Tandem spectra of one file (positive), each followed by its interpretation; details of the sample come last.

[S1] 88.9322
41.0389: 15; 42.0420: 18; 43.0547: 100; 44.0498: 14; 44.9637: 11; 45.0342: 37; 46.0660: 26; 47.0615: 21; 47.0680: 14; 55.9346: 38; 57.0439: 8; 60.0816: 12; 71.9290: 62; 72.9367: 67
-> Reads as iron adduct ion (FeHO2+). tR 5302 s.

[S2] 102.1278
41.0393: 14 C3H5+ loss of C3H11N; 43.0184: 2; 44.0504: 17 C2H6N+ loss of C4H10; 46.0653: 85 C2H8N+ loss of C4H8; 57.0702: 8 C4H9+ loss of C2H7N; 58.0655: 100 C3H8N+ loss of C3H8; 72.0809: 12 C4H10N+ loss of C2H6; 72.9367: 3; 73.9290: 2; 74.0966: 100 C4H12N+ loss of C2H4; 84.0431: 2; 87.0674: 1; 102.1271: 100 C6H16N+ precursor
-> Tentatively Triethylamine, CCN(CC)CC or a related isomer (C6H15N, [M+H]+). Likely class: Organonitrogen compounds. tR 5316 s.
Structure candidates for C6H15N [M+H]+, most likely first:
- Triethylamine, CCN(CC)CC, p=48%
- other, p=52%

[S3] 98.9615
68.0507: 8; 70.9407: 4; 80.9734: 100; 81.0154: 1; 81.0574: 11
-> Likely inorganic or metal-containing ion. tR 5319 s.

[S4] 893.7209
147.0766: 2; 243.2106: 1 C18H27+; 261.2209: 2 C18H29O+; 269.2253: 2 C20H29+; 287.2328: 4 C18H32NaO+; 311.2567: 1 C19H35O3+; 313.2495: 5 C20H34NaO+; 317.2023: 5; 337.2703: 2 C19H38NaO3+; 339.2854: 2 C19H40NaO3+; 451.3688: 1; 498.8994: 1; 521.4446: 2; 547.4648: 5; 573.4832: 26 C35H66NaO4+; 575.5031: 1 C37H67O4+; 577.5127: 2 C35H70NaO4+; 578.5198: 1; 578.8669: 1; 594.5065: 2; 595.4730: 2 C39H63O4+; 595.5314: 1; 597.4865: 7; 599.5004: 5; 623.5079: 5; 649.5145: 4 C41H70NaO4+; 877.7328: 8; 893.7178: 100 C55H98NaO7+ precursor
-> Best ion formula, uncertain: C55H98NaO7+. tR 5321 s.

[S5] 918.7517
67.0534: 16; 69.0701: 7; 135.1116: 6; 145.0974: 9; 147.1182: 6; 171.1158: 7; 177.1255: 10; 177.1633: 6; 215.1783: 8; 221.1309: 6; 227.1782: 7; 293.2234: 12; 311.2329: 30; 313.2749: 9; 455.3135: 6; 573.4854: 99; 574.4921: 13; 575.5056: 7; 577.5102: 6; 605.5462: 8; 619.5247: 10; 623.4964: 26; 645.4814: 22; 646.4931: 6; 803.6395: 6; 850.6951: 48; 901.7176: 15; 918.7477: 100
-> Ion C59H100NO6+, likely [M+NH4]+ of C59H96O6; structure open. tR 5325 s.

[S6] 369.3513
67.0545: 21 C5H7+; 71.0848: 15 C5H11+; 81.0699: 28 C6H9+; 93.0703: 25 C7H9+; 109.1004: 32 C8H13+; 111.1155: 10; 119.0833: 21; 123.1155: 12; 133.1006: 14 C10H13+; 135.1168: 14 C10H15+; 137.1319: 16 C10H17+; 147.1176: 84; 149.1315: 20 C11H17+; 161.1314: 100 C12H17+; 163.0741: 11; 175.1463: 15; 189.1623: 27; 201.1618: 12; 203.1779: 12; 207.1526: 11; 215.1739: 9; 217.1926: 33; 243.2085: 19; 251.0557: 10; 257.2255: 22 C19H29+; 273.2617: 20; 293.8009: 16; 369.3495: 38 C27H45+ precursor
-> Tentatively 5-beta-cholestan-3-beta,6-beta-diol, CC(C)CCCC(C)C1CCC2C3CC(O)C4CC(O)CCC4(C)C3CCC12C or a related isomer (C27H48O2, [M+H-2H2O]+). Likely class: Steroids and steroid derivatives. tR 5331 s.
Structure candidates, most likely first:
- Cholesterol, CC(C)CCCC(C)C1CCC2C3CC=C4CC(O)CCC4(C)C3CCC12C as [M+H-H2O]+, p=30%
- 5-beta-cholestan-3-beta,6-beta-diol, CC(C)CCCC(C)C1CCC2C3CC(O)C4CC(O)CCC4(C)C3CCC12C as [M+H-2H2O]+, p=5%
- other, p=65%

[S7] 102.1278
41.0392: 6 C3H5+ loss of C3H11N; 43.0562: 3; 44.0498: 7 C2H6N+ loss of C4H10; 46.0289: 10; 46.0654: 59 C2H8N+ loss of C4H8; 57.0707: 14 C4H9+ loss of C2H7N; 58.0652: 100 C3H8N+ loss of C3H8; 60.0802: 2; 71.9273: 2; 72.0432: 4; 72.0807: 24 C4H10N+ loss of C2H6; 73.9378: 4; 74.0971: 85 C4H12N+ loss of C2H4; 102.1275: 82 C6H16N+ precursor
-> Tentatively Triethylamine, CCN(CC)CC or a related isomer (C6H15N, [M+H]+). Likely class: Organonitrogen compounds. tR 5352 s.
Structure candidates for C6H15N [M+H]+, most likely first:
- Triethylamine, CCN(CC)CC, p=47%
- other, p=53%

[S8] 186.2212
41.0389: 15 C3H5+; 44.0492: 3 C2H6N+; 46.0642: 2; 57.0701: 40 C4H9+; 72.0788: 2; 74.0969: 20 C4H12N+; 85.9435: 2; 86.0952: 2; 96.9218: 1; 126.8736: 3; 126.8905: 2; 128.1431: 5 C8H18N+ loss of C4H10; 130.1579: 71 C8H20N+ loss of C4H8; 140.0681: 1; 144.0857: 2; 186.2212: 100 C12H28N+ precursor
-> Best ion formula, uncertain: C12H28N+. This spectrum alone may not be enough to confirm it. tR 5361 s.

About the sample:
Organism: Homo sapiens
MS platform: 6545 Q-TOF LC/MS
Study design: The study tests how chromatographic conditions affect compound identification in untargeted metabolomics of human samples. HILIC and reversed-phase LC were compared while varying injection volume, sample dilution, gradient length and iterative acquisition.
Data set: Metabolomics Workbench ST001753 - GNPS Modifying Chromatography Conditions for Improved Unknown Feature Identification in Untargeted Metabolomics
